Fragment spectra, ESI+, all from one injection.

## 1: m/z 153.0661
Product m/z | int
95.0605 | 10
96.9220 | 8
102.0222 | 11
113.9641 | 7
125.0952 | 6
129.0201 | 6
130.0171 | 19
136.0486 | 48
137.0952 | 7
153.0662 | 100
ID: Ion C7H9N2O2+, likely [M+H]+ of C7H8N2O2; structure open. RT 17 s.

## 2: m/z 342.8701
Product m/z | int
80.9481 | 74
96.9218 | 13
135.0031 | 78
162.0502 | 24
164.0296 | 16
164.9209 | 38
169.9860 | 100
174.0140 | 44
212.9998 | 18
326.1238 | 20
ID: Likely inorganic or metal-containing ion. A better scan would help confirm this. Confidence 0.73. RT 20 s.

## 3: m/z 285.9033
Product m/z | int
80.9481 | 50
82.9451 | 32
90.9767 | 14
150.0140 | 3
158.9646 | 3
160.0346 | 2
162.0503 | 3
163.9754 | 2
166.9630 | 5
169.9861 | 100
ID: Likely inorganic or metal-containing ion. Confidence 0.80. RT 18 s.

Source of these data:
Sample origin: Homo sapiens
Mass spectrometer: Q Exactive
This injection: material: serum
Study: U19 T1000 Serum Untargeted Metabolomics
Repository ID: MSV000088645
